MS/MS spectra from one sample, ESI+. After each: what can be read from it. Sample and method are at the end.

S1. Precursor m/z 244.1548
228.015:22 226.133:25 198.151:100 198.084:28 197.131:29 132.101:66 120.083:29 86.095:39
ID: Ion formula probably C12H22NO4+. A better scan would help confirm this. RT = 4.5 min

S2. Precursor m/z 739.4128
739.407:23[C37H55N8O8+ precursor] 511.260:21 440.286:9 439.301:32 398.166:12 365.201:8 301.133:32 273.136:74 230.154:24[C15H20NO+] 229.156:100 211.143:8 206.055:13[C9H8N3O3+] 188.043:14 183.152:17
ID: Ion C37H55N8O8+, likely [M+H]+ of C37H54N8O8; structure open. A better scan would help confirm this. RT = 4.8 min

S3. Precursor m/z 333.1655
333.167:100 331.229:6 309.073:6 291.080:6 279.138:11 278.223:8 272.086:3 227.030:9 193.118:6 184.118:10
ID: Ion formula probably C17H26NaO5+. This ion alone may not settle the call. RT = 4.9 min

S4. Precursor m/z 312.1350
312.134:100[C17H18N3O3+ precursor] 267.136:6 266.130:50[C16H16N3O+ (loss of CH2O2)] 266.094:5[C15H12N3O2+ (loss of C2H6O)] 266.041:3 265.118:3 252.124:3 248.120:8[C16H14N3+ (loss of CH2O2 + H2O)] 213.065:5[C12H9N2O2+ (loss of C5H9NO)] 209.135:3 201.128:3[C14H17O+ (loss of C3HN3O2)] 185.072:12[C11H9N2O+ (loss of C6H9NO2)] 168.065:4 167.063:15
ID: Ion C17H18N3O3+, likely [M+H]+ of C17H17N3O3; structure open. RT = 4.9 min.
Structure candidates for C17H17N3O3 [M+H]+, most likely first: CC(C)C(NC(=O)c1nccc2c1[nH]c1ccccc12)C(=O)O (in silico) 9%; CC(C)C(NC(=O)c1cc2c(cn1)[nH]c1ccccc12)C(=O)O 5%; not listed 86%

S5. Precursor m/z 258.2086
240.199:10 235.059:8 214.184:7 213.156:9 212.201:22[C13H26NO+ (loss of CH2O2)] 186.151:8 155.069:11 147.112:7 133.101:8[C10H13+ (loss of C4H15NO3)] 132.102:100[C6H14NO2+ (loss of C8H14O)] 127.111:6[C8H15O+ (loss of C6H13NO2)] 97.100:11[C7H13+ (loss of C7H15NO3)] 86.098:13[C5H12N+ (loss of C9H16O3)] 86.084:11
ID: Ion C14H28NO3+, likely [M+H]+ of C14H27NO3; structure open. A better scan would help confirm this. RT = 5.0 min

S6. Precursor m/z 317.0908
317.094:100[C19H13N2O3+ precursor] 315.171:6 293.136:6 290.098:24 289.100:87 289.059:12[C17H9N2O3+ (loss of C2H4)] 272.086:14 271.085:68[C18H11N2O+ (loss of CH2O2)] 271.021:8 270.977:7 243.091:37[C17H11N2+ (loss of C2H2O3)] 242.084:36 192.079:8[C14H10N+ (loss of C5H3NO3)] 111.118:9
ID: Ion C19H13N2O3+, likely [M+H]+ of C19H12N2O3; structure open. A better scan would help confirm this. RT = 5.0 min.
Structure candidates for C19H12N2O3 [M+H]+, most likely first: 1-benzoyl-9H-pyrido[3,4-b]indole-3-carboxylic acid, O=C(O)c1cc2c([nH]c3ccccc32)c(C(=O)c2ccccc2)n1 40%; O=Cc1c2[nH]c3ccc(O)cc3c2cc2[nH]c3ccc(O)cc3c12 7%; O=Cc1c2[nH]c3ccc(O)cc3c2cc2[nH]c3c(O)cccc3c12 6%; O=Cc1c2[nH]c3c(O)cccc3c2cc2[nH]c3ccc(O)cc3c12 5%; not listed 42%

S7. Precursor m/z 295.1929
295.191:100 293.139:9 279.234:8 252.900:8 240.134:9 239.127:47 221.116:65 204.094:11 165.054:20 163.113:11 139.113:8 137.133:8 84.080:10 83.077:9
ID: Fragments with one fitting formula: 137.133 C10H17+, 84.080 C5H10N+. Possible markers: 84.080 (lysine or pipecolate immonium). No confident formula. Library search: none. RT = 5.1 min

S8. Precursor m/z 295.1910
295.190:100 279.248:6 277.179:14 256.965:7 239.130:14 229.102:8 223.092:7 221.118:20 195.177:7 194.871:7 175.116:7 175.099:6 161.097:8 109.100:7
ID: Ion formula probably C17H27O4+. A better scan would help confirm this. RT = 5.2 min

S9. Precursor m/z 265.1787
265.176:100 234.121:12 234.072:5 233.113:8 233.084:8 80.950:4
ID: Ion formula probably C14H26NaO3+. This ion alone may not settle the call. RT = 5.2 min

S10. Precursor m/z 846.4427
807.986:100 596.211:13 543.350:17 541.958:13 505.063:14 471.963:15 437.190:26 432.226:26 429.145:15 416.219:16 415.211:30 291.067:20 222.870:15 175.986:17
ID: Ion formula probably C48H64NO12+. This ion alone may not settle the call. Much of the strong signal is not assigned to this ion. RT = 5.3 min

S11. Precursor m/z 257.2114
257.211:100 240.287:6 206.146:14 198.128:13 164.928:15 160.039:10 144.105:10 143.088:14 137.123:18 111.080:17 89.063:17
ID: Ion formula probably C15H29O3+. A better scan would help confirm this. RT = 5.5 min

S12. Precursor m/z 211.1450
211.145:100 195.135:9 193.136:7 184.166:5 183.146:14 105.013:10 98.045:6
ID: Composition C11H19N2O2+; not identified further. A better scan would help confirm this. RT = 5.8 min

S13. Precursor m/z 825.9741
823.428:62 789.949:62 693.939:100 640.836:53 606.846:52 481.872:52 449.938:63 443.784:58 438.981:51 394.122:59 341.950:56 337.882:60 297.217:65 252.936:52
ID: Mass differences fit 2 H2O to 789.949, C5H8O4 to 693.939. No confident formula. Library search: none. RT = 5.8 min

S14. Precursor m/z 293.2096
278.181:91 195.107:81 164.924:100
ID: Ion formula probably C18H29O3+. A better scan would help confirm this. RT = 5.9 min

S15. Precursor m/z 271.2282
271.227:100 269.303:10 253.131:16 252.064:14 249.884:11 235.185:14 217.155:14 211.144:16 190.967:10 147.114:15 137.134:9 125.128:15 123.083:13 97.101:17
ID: Ion formula probably C16H31O3+. A better scan would help confirm this. RT = 5.9 min

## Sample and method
Organism: Staphylococcus epidermidis
Mass spectrometer: maXis
Run details: material: bacterial culture supernatant extract; extract: methanol; medium: Tryptic Soy Broth; setting: healthy human skin isolate
Study: Staphylococcus healthy skin isolates
Accession: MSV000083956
